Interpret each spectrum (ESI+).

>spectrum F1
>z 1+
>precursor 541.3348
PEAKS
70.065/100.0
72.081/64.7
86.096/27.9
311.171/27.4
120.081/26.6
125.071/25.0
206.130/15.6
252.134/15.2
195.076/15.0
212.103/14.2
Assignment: Likely formula C25H44N6O7 ([M+H]+, ion C25H45N6O7+). (p = 0.80). Elutes at 248 s.
Fragment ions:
- 70.065 C4H8N+
- 72.081 C4H10N+
- 86.096 C5H12N+
- 120.081 C8H10N+
- 125.071 C6H9N2O+
- 195.076 C9H11N2O3+
- 212.103 C9H14N3O3+
- 252.134 C12H18N3O3+
- 311.171 C14H23N4O4+
Ranked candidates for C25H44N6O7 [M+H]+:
- CC(C)CC(NC(=O)C(NC(=O)C1CCCN1C(=O)C(N)CC(N)=O)C(C)C)C(=O)NC(C(=O)O)C(C)C (in silico) (0.12)
- something else (0.88)

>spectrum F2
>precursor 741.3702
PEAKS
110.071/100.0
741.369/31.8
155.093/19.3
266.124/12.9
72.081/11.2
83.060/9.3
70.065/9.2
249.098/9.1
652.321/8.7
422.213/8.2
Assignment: Likely formula C31H52N10O9S ([M+H]+, ion C31H53N10O9S+). (p = 0.79). Elutes at 219 s.
Fragment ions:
- 70.065 C4H8N+
- 72.081 C4H10N+
- 83.060 C4H7N2+
- 110.071 C5H8N3+
- 155.093 C6H11N4O+
- 652.321 C28H46N9O7S+ (loss of C3H7NO2)
- 741.369 C31H53N10O9S+ (precursor)

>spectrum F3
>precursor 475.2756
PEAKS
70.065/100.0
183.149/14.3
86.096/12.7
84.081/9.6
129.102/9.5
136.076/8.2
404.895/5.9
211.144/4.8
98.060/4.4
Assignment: Tentative composition C21H39N4O8+. (p = 0.54). Elutes at 239 s.
Fragment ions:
- 70.065 C4H8N+
- 84.081 C5H10N+
- 86.096 C5H12N+
- 98.060 C5H8NO+
- 129.102 C6H13N2O+
- 136.076 C8H10NO+
- 183.149 C10H19N2O+
- 211.144 C11H19N2O2+
Ranked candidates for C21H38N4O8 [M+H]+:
- CC(C)(C)OC(=O)NC(=NCCCC(NC(=O)OC(C)(C)C)C(=O)O)NC(=O)OC(C)(C)C (0.40)
- something else (0.60)

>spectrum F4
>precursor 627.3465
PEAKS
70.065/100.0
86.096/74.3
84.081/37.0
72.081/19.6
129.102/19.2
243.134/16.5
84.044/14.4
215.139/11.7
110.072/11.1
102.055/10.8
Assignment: Tentative formulas, best first: C31H51N2O11+ (93% of fragment height). Fragments with one fitting formula: 129.102 C6H13N2O+, 102.055 C4H8NO2+, 86.096 C5H12N+, 84.081 C5H10N+, 84.044 C4H6NO+, 72.081 C4H10N+, 70.065 C4H8N+. Possible markers: 86.096 (leucine or isoleucine immonium), 84.081 (lysine or pipecolate immonium), 70.065 (proline immonium). Elutes at 238 s.

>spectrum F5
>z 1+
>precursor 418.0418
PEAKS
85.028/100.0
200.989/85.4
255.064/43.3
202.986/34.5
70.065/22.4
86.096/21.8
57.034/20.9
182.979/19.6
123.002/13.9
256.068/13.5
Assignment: Fragments with one fitting formula: 86.096 C5H12N+, 85.028 C4H5O2+, 70.065 C4H8N+, 57.034 C3H5O+. Possible markers: 86.096 (leucine or isoleucine immonium), 70.065 (proline immonium). Elutes at 230 s.

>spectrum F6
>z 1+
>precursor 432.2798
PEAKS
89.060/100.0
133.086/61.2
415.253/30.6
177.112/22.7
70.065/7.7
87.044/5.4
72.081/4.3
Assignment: Likely Nonaethylene glycol, OCCOCCOCCOCCOCCOCCOCCOCCOCCO (C18H38O10, [M+NH4]+). (p = 0.87). Elutes at 240 s.
Fragment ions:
- 87.044 C4H7O2+
- 89.060 C4H9O2+ from *CCOCCO
- 133.086 C6H13O3+ from *CCOCCOCCO
- 177.112 C8H17O4+ from *CCOCCOCCOCCO
- 415.253 C18H39O10+ (loss of NH3)
Ranked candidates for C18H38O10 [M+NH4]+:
- Nonaethylene glycol, OCCOCCOCCOCCOCCOCCOCCOCCOCCO (0.87)
- something else (0.13)

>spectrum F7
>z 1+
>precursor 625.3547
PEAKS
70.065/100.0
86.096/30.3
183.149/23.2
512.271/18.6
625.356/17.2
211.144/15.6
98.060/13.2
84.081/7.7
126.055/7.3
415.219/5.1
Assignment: Likely formula C29H48N6O9 ([M+H]+, ion C29H49N6O9+). (p = 0.89). Elutes at 241 s.
Fragment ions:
- 70.065 C4H8N+
- 84.081 C5H10N+
- 86.096 C5H12N+
- 98.060 C5H8NO+
- 126.055 C6H8NO2+
- 183.149 C10H19N2O+
- 211.144 C11H19N2O2+
- 415.219 C18H31N4O7+
- 512.271 C23H38N5O8+
- 625.356 C29H49N6O9+ (precursor)

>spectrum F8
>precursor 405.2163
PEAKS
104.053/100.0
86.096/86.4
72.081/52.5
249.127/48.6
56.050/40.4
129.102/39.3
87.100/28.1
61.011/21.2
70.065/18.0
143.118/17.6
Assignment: Tentative formulas, best first: C17H33N4O5S+ (91% of fragment height). Fragments with one fitting formula: 143.118 C7H15N2O+, 129.102 C6H13N2O+, 86.096 C5H12N+, 72.081 C4H10N+, 70.065 C4H8N+, 56.050 C3H6N+. Possible markers: 70.065 (proline immonium). Elutes at 231 s.

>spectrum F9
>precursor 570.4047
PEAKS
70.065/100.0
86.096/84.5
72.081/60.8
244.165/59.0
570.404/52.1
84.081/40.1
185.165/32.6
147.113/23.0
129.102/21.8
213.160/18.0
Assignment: Likely formula C28H52N6O6 ([M+H]+, ion C28H53N6O6+). The selected precursor is its M+1 isotope peak. (p = 0.88). Elutes at 222 s.

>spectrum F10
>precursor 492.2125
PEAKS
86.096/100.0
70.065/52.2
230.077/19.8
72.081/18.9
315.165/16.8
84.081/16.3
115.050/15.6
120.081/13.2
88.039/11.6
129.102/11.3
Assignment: Tentative formulas, best first: C22H35N3NaO6S+ (100% of fragment height). Fragments with one fitting formula: 129.102 C6H13N2O+, 120.081 C8H10N+, 115.050 C4H7N2O2+, 88.039 C3H6NO2+, 86.096 C5H12N+, 84.081 C5H10N+, 72.081 C4H10N+, 70.065 C4H8N+. Possible markers: 86.096 (leucine or isoleucine immonium), 84.081 (lysine or pipecolate immonium), 70.065 (proline immonium). Elutes at 221 s.

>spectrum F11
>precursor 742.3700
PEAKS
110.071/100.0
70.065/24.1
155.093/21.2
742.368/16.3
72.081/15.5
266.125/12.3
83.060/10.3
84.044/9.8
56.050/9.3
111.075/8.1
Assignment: Tentative composition C31H52N9O12+. A better scan would help confirm this. (p = 0.65). Elutes at 220 s.
Fragment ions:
- 56.050 C3H6N+
- 70.065 C4H8N+
- 72.081 C4H10N+
- 83.060 C4H7N2+
- 84.044 C4H6NO+
- 110.071 C5H8N3+
- 155.093 C6H11N4O+
- 266.125 C11H16N5O3+
- 742.368 C31H52N9O12+ (precursor)

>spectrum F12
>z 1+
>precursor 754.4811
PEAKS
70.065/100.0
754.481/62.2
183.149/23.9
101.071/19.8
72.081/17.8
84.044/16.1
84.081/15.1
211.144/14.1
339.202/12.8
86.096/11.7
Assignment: Likely formula C35H63N9O9 ([M+H]+, ion C35H64N9O9+). (p = 0.82). Elutes at 218 s.
Fragment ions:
- 70.065 C4H8N+
- 72.081 C4H10N+
- 84.044 C4H6NO+
- 84.081 C5H10N+
- 86.096 C5H12N+
- 101.071 C4H9N2O+
- 183.149 C10H19N2O+
- 211.144 C11H19N2O2+
- 754.481 C35H64N9O9+ (precursor)

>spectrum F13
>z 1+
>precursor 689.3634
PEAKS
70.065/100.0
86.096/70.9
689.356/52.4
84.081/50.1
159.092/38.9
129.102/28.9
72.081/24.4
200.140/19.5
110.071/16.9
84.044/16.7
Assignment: Tentative formulas, best first: C36H53N2O11+ (95% of fragment height). Fragments with one fitting formula: 159.092 C10H11N2+, 129.102 C6H13N2O+, 110.071 C5H8N3+, 86.096 C5H12N+, 84.081 C5H10N+, 84.044 C4H6NO+, 72.081 C4H10N+, 70.065 C4H8N+. Possible markers: 159.092 (tryptophan immonium), 110.071 (histidine immonium), 86.096 (leucine or isoleucine immonium). Elutes at 218 s.

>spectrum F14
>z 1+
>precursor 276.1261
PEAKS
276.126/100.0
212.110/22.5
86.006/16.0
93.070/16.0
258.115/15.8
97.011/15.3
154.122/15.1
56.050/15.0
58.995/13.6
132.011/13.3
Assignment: Tentatively 2-(7-carboxyheptyl)-1,3-thiazolidine-4-carboxylic acid, O=C(O)CCCCCCCC1NC(C(=O)O)CS1 (C12H21NO4S, [M+H]+). (p = 0.68). Elutes at 245 s.
Fragment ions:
- 56.050 C3H6N+
- 58.995 C2H3S+
- 86.006 C3H4NS+
- 93.070 C7H9+
- 97.011 C5H5S+
- 132.011 C4H6NO2S+
- 154.122 C9H16NO+
- 212.110 C11H18NOS+ (loss of CH2O2 + H2O)
- 258.115 C12H20NO3S+ (loss of H2O)
- 276.126 C12H22NO4S+ (precursor)
Ranked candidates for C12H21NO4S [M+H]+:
- 2-(7-carboxyheptyl)-1,3-thiazolidine-4-carboxylic acid, O=C(O)CCCCCCCC1NC(C(=O)O)CS1 (0.68)
- something else (0.32)

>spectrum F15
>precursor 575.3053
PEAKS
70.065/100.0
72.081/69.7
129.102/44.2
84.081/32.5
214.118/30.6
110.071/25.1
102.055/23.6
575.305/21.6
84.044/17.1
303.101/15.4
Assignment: Tentative composition C24H43N6O10+. A better scan would help confirm this. (p = 0.53). Elutes at 224 s.
Fragment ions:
- 70.065 C4H8N+
- 72.081 C4H10N+
- 84.044 C4H6NO+
- 84.081 C5H10N+
- 102.055 C4H8NO2+
- 110.071 C5H8N3+
- 129.102 C6H13N2O+
- 214.118 C9H16N3O3+
- 303.101 C20H15O3+
- 575.305 C24H43N6O10+ (precursor)

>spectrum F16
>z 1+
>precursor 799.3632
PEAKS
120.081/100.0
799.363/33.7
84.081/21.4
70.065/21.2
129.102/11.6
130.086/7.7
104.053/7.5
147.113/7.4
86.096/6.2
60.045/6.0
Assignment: Tentative composition C34H55N8O12S+. (p = 0.54). Elutes at 239 s.
Fragment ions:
- 60.045 C2H6NO+
- 70.065 C4H8N+
- 84.081 C5H10N+
- 86.096 C5H12N+
- 104.053 C4H10NS+
- 120.081 C8H10N+
- 129.102 C6H13N2O+
- 130.086 C6H12NO2+
- 147.113 C6H15N2O2+
- 799.363 C34H55N8O12S+ (precursor)
Ranked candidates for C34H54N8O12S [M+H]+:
- CSCCC(NC(C)=O)C(=O)NC(Cc1ccccc1)C(=O)NC(CO)C(=O)NC(CO)C(=O)NC(CO)C(=O)NC(C)C(=O)NC(CCCCN)C(=O)O (in silico) (0.16)
- something else (0.84)

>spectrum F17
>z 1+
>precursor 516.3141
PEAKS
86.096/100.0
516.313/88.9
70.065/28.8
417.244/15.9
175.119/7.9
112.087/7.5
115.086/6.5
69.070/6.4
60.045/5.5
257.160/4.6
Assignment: Likely formula C22H41N7O7 ([M+H]+, ion C22H42N7O7+). (p = 0.85). Elutes at 238 s.
Fragment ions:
- 60.045 C2H6NO+
- 69.070 C5H9+
- 70.065 C4H8N+
- 86.096 C5H12N+
- 112.087 C5H10N3+
- 115.086 C5H11N2O+
- 175.119 C6H15N4O2+
- 257.160 C11H21N4O3+
- 417.244 C17H33N6O6+ (loss of C5H9NO)
- 516.313 C22H42N7O7+ (precursor)

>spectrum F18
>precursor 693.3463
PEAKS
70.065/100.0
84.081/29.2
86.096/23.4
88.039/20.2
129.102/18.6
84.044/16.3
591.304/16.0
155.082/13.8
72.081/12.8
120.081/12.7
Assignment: Fragments with one fitting formula: 155.082 C7H11N2O2+, 129.102 C6H13N2O+, 120.081 C8H10N+, 88.039 C3H6NO2+, 86.096 C5H12N+, 84.081 C5H10N+, 84.044 C4H6NO+, 72.081 C4H10N+, 70.065 C4H8N+. Possible markers: 86.096 (leucine or isoleucine immonium), 84.081 (lysine or pipecolate immonium), 84.044 (glutamate or glutamine fragment). Elutes at 218 s.

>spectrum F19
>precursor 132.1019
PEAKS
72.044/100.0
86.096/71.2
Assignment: Tentatively Leucine, CC(C)CC(N)C(=O)O or a related isomer (C6H13NO2, [M+H]+). Likely class: Carboxylic acids and derivatives. (p = 0.68). Elutes at 244 s.
Fragment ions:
- 72.044 C3H6NO+ (loss of C3H8O)
- 86.096 C5H12N+ (loss of CH2O2)
Ranked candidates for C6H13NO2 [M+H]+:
- Leucine, CC(C)CC(N)C(=O)O (0.68)
- Isoleucine, CCC(C)C(N)C(=O)O (0.04)
- something else (0.28)

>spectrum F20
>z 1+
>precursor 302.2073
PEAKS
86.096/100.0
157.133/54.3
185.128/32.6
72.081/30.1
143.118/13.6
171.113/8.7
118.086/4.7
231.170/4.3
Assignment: Tentatively Ala-Ile-Val, CCC(C)C(NC(=O)C(C)N)C(=O)NC(C(=O)O)C(C)C or a related isomer (C14H27N3O4, [M+H]+). (p = 0.58). Elutes at 223 s.
Fragment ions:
- 72.081 C4H10N+
- 86.096 C5H12N+
- 118.086 C5H12NO2+
- 143.118 C7H15N2O+
- 157.133 C8H17N2O+
- 171.113 C8H15N2O2+
- 185.128 C9H17N2O2+
- 231.170 C11H23N2O3+ (loss of C3H5NO)
Ranked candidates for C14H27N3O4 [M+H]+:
- Ala-Ile-Val, CCC(C)C(NC(=O)C(C)N)C(=O)NC(C(=O)O)C(C)C (0.58)
- Ala-Leu-Val, CC(C)CC(NC(=O)C(C)N)C(=O)NC(C(=O)O)C(C)C (0.06)
- something else (0.36)

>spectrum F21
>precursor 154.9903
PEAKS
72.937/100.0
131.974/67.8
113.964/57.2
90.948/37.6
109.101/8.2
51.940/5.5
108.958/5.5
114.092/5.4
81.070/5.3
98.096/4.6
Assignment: Likely inorganic or metal-containing ion. (p = 0.80). Elutes at 247 s.

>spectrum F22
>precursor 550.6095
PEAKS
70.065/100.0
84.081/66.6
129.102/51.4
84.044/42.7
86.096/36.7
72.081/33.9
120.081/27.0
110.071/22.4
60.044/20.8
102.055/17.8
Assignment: Fragments with one fitting formula: 129.102 C6H13N2O+, 120.081 C8H10N+, 110.071 C5H8N3+, 102.055 C4H8NO2+, 86.096 C5H12N+, 84.081 C5H10N+, 84.044 C4H6NO+, 72.081 C4H10N+, 70.065 C4H8N+, 60.044 C2H6NO+. Possible markers: 120.081 (phenylalanine immonium), 110.071 (histidine immonium), 86.096 (leucine or isoleucine immonium). Elutes at 219 s.

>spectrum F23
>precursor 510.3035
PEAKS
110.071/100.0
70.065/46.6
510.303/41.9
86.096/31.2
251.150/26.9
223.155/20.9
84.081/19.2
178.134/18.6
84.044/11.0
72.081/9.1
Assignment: Likely formula C23H39N7O6 ([M+H]+, ion C23H40N7O6+). (p = 0.73). Elutes at 225 s.
Fragment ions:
- 70.065 C4H8N+
- 72.081 C4H10N+
- 84.044 C4H6NO+
- 84.081 C5H10N+
- 86.096 C5H12N+
- 110.071 C5H8N3+
- 178.134 C10H16N3+
- 223.155 C11H19N4O+
- 251.150 C12H19N4O2+
- 510.303 C23H40N7O6+ (precursor)

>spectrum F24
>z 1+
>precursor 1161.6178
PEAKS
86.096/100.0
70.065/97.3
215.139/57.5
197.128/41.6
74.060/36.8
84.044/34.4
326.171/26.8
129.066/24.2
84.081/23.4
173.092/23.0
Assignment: Tentative composition C50H89N12O17S+. (p = 0.53). Elutes at 236 s.
Fragment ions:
- 70.065 C4H8N+
- 74.060 C3H8NO+
- 84.044 C4H6NO+
- 84.081 C5H10N+
- 86.096 C5H12N+
- 129.066 C5H9N2O2+
- 173.092 C7H13N2O3+
- 215.139 C10H19N2O3+

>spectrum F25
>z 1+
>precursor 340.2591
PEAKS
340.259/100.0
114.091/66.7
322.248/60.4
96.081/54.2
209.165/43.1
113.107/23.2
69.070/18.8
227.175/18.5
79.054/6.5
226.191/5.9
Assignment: Likely O=C1CCCCCNC(=O)CCCCCNC(=O)CCCCCN1 (C18H33N3O3, [M+H]+). Likely class: Lactams. (p = 0.75). Elutes at 232 s.
Fragment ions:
- 69.070 C5H9+
- 79.054 C6H7+
- 96.081 C6H10N+
- 113.107 C6H13N2+
- 114.091 C6H12NO+
- 209.165 C12H21N2O+
- 226.191 C12H24N3O+
- 227.175 C12H23N2O2+
- 322.248 C18H32N3O2+ (loss of H2O)
- 340.259 C18H34N3O3+ (precursor)
Ranked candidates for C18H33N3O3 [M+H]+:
- O=C1CCCCCNC(=O)CCCCCNC(=O)CCCCCN1 (0.75)
- something else (0.25)

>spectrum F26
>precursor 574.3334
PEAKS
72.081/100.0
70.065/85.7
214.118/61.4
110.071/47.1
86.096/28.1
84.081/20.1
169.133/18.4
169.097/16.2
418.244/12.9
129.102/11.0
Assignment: Tentative formulas, best first: C27H48N3O10+ (94% of fragment height). Fragments with one fitting formula: 169.133 C9H17N2O+, 169.097 C8H13N2O2+, 129.102 C6H13N2O+, 110.071 C5H8N3+, 86.096 C5H12N+, 84.081 C5H10N+, 72.081 C4H10N+, 70.065 C4H8N+. Possible markers: 110.071 (histidine immonium), 86.096 (leucine or isoleucine immonium), 84.081 (lysine or pipecolate immonium). Elutes at 225 s.

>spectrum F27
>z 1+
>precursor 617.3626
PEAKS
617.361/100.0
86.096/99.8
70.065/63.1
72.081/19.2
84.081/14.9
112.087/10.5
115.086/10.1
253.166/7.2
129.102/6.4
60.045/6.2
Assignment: Likely formula C26H48N8O9 ([M+H]+, ion C26H49N8O9+). (p = 0.77). Elutes at 227 s.
Fragment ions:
- 60.045 C2H6NO+
- 70.065 C4H8N+
- 72.081 C4H10N+
- 84.081 C5H10N+
- 86.096 C5H12N+
- 112.087 C5H10N3+
- 115.086 C5H11N2O+
- 129.102 C6H13N2O+
- 253.166 C12H21N4O2+
- 617.361 C26H49N8O9+ (precursor)

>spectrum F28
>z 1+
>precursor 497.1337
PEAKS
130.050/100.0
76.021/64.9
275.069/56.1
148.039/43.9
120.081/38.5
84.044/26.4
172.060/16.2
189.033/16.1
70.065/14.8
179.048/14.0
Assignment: Likely formula C20H24N4O9S ([M+H]+, ion C20H25N4O9S+). (p = 0.81). Elutes at 233 s.
Fragment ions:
- 70.065 C4H8N+
- 76.021 C2H6NS+
- 84.044 C4H6NO+
- 120.081 C8H10N+
- 130.050 C5H8NO3+
- 148.039 C8H6NO2+
- 172.060 C7H10NO4+
Ranked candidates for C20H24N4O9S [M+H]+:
- CC(=O)NC(CCC(=O)NC(CSC(=O)c1ccccc1NC=O)C(=O)NCC(=O)O)C(=O)O (in silico) (0.17)
- something else (0.83)

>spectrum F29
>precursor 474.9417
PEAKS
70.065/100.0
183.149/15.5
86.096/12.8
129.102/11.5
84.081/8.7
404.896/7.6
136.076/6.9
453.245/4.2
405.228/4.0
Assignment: Fragments with one fitting formula: 136.076 C8H10NO+, 129.102 C6H13N2O+, 86.096 C5H12N+, 84.081 C5H10N+, 70.065 C4H8N+. Possible markers: 70.065 (proline immonium). Elutes at 239 s.

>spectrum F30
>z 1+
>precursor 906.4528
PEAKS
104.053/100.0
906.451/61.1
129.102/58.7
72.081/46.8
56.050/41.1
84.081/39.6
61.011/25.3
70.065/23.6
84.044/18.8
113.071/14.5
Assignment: Fragments with one fitting formula: 129.102 C6H13N2O+, 113.071 C5H9N2O+, 84.081 C5H10N+, 84.044 C4H6NO+, 72.081 C4H10N+, 70.065 C4H8N+, 56.050 C3H6N+. Possible markers: 84.081 (lysine or pipecolate immonium), 84.044 (glutamate or glutamine fragment), 70.065 (proline immonium). Elutes at 217 s.

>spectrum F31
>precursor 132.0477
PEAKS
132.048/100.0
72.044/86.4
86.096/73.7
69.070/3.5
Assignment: Fragments with one fitting formula: 72.044 C3H6NO+. Elutes at 244 s.

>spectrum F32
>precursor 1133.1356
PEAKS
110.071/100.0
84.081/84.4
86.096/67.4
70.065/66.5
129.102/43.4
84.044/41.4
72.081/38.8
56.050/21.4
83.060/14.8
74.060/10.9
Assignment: Fragments with one fitting formula: 129.102 C6H13N2O+, 110.071 C5H8N3+, 86.096 C5H12N+, 84.081 C5H10N+, 84.044 C4H6NO+, 83.060 C4H7N2+, 74.060 C3H8NO+, 72.081 C4H10N+, 70.065 C4H8N+, 56.050 C3H6N+. Possible markers: 110.071 (histidine immonium), 86.096 (leucine or isoleucine immonium), 84.081 (lysine or pipecolate immonium). Elutes at 249 s.

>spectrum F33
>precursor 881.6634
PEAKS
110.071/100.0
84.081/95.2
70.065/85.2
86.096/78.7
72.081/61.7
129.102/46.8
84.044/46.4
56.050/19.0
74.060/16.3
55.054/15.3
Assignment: Fragments with one fitting formula: 129.102 C6H13N2O+, 110.071 C5H8N3+, 86.096 C5H12N+, 84.081 C5H10N+, 84.044 C4H6NO+, 74.060 C3H8NO+, 72.081 C4H10N+, 70.065 C4H8N+, 56.050 C3H6N+, 55.054 C4H7+. Possible markers: 110.071 (histidine immonium), 86.096 (leucine or isoleucine immonium), 84.081 (lysine or pipecolate immonium). Elutes at 249 s.

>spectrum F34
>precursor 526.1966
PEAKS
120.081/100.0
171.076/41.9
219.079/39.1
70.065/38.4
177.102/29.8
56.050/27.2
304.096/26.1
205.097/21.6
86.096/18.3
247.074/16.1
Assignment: Tentative formulas, best first: C30H28N3O6+ (93% of fragment height). Fragments with one fitting formula: 171.076 C7H11N2O3+, 120.081 C8H10N+, 86.096 C5H12N+, 70.065 C4H8N+, 56.050 C3H6N+. Possible markers: 120.081 (phenylalanine immonium), 86.096 (leucine or isoleucine immonium), 70.065 (proline immonium). Elutes at 234 s.

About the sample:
Source: Mus musculus
Mass spectrometer: Q Exactive
Material: ileum
Extract: 70% methanol
Data set: BAAT knockout mouse metabolome
Repository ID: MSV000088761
